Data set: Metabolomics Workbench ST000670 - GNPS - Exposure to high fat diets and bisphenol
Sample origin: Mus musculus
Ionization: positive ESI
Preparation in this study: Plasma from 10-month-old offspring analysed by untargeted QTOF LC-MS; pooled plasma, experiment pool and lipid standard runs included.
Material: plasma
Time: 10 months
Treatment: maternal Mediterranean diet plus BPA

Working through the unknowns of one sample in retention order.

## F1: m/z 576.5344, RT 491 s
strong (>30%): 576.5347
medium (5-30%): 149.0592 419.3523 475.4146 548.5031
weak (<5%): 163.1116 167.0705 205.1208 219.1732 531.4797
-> Ion formula probably C37H70NO3+.
Peaks: 576.5347 precursor; 548.5031 C35H66NO3+; 531.4797 C35H63O3+; 475.4146 C31H55O3+; 419.3523 C27H47O3+; 219.1732 C15H23O+; 167.0705 C9H11O3+; 163.1116 C11H15O+; 149.0592 C9H9O2+

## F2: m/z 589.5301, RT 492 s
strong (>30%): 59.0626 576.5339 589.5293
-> The ion is C37H69N2O3+. Another ion of the same compound would help confirm this. Much of the strong signal is not assigned to this ion.

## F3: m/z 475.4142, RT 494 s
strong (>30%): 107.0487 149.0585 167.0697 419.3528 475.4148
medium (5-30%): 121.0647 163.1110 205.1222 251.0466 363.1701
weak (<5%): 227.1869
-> The ion is C31H55O3+. Likely class: Fatty Acyls.
Peaks: 475.4148 precursor; 419.3528 C27H47O3+; 205.1222 C13H17O2+; 167.0697 C9H11O3+; 163.1110 C11H15O+; 121.0647 C8H9O+; 107.0487 C7H7O+

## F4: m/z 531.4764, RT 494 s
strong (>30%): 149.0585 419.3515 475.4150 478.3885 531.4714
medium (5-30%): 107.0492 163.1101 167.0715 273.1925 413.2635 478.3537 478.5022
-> Ion formula probably C35H63O3+. A better scan would help confirm this.

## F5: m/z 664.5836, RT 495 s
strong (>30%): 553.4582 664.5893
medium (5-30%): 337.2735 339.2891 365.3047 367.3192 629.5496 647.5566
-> The ion is C41H78NO5+. Much of the strong signal is not assigned to this ion.

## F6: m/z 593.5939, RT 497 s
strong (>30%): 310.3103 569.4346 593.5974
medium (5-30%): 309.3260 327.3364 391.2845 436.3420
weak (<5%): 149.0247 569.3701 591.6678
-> Ion formula probably C38H77N2O2+. This spectrum alone may not be enough to confirm it.
Peaks: 593.5974 precursor; 327.3364 C20H43N2O+; 310.3103 C20H40NO+; 309.3260 C20H41N2+
Structure candidates for C38H76N2O2 [M+H]+, most likely first: CCCCCCCCCCCCCCCCCC(=O)NCCNC(=O)CCCCCCCCCCCCCCCCC, p=35%; not listed, p=65%

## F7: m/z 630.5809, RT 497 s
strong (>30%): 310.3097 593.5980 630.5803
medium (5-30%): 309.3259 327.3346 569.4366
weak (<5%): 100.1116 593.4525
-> The ion is C39H77NNaO3+. A better scan would help confirm this.

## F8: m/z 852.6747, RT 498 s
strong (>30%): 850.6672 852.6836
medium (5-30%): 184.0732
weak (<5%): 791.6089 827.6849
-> Likely the lipid PC O-42:5 (C50H92NO7P, [M+H]+). The selected precursor is its M+2 isotope peak.

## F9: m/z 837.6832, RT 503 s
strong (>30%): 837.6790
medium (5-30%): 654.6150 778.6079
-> Likely the lipid SM 42:1;O2 (C47H95N2O6P, [M+Na]+).
Peaks: 837.6790 precursor; 778.6079 C44H86NNaO6P+

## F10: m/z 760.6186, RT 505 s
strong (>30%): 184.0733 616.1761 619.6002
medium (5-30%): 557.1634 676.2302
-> Ion formula probably C43H87NO7P+. A better scan would help confirm this.
Peaks: 619.6002 C41H79O3+; 184.0733 C5H15NO4P+

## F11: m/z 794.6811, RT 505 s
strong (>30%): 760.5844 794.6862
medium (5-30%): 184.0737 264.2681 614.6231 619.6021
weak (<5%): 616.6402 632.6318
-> Ion formula probably C48H92NO7+. A better scan would help confirm this.

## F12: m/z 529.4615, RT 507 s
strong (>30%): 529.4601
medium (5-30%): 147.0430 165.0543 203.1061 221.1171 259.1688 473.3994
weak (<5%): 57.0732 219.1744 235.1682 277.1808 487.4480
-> [M+H]+ of C35H60O3; a weak lead is CCCCCCCCCCCCCCCCCCOC(=O)C=Cc1cc(C(C)(C)C)c(O)c(C(C)(C)C)c1 or something close to it.
Peaks: 529.4601 precursor; 487.4480 C33H59O2+; 473.3994 C31H53O3+; 277.1808 C17H25O3+; 259.1688 C17H23O2+; 235.1682 C15H23O2+; 221.1171 C13H17O3+; 219.1744 C15H23O+; 203.1061 C13H15O2+; 165.0543 C9H9O3+; 147.0430 C9H7O2+
Structure candidates for C35H60O3 [M+H]+, most likely first: CCCCCCCCCCCCCCCCCCOC(=O)C=Cc1cc(C(C)(C)C)c(O)c(C(C)(C)C)c1, p=69%; not listed, p=31%

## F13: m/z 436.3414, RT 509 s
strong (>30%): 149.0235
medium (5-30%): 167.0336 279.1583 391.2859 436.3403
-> C26H46NO4+; most likely C26H42O4 as [M+NH4]+. No structure assigned. Likely class: Benzene and substituted derivatives. A better scan would help confirm this.
Peaks: 436.3403 precursor; 391.2859 C24H39O4+; 279.1583 C16H23O4+; 167.0336 C8H7O4+; 149.0235 C8H5O3+

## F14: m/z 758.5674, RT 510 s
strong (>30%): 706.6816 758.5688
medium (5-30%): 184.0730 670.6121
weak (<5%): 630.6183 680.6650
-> The ion is C42H81NO8P+.

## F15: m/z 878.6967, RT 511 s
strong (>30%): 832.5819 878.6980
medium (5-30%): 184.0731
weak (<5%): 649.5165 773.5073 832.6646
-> Ion formula probably C52H97NO7P+. A better scan would help confirm this.

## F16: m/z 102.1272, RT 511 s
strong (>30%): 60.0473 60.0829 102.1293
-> Ion formula probably C6H16N+.

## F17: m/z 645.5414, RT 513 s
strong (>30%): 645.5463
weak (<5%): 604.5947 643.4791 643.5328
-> The ion is C39H74NaO5+. Another ion of the same compound would help confirm this.

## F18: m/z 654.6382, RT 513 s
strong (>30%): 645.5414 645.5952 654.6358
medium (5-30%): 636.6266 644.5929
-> Likely inorganic or metal-containing ion.

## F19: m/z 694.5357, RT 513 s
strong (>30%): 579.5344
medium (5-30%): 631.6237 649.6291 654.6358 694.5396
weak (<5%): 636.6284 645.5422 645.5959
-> Likely inorganic or metal-containing ion.
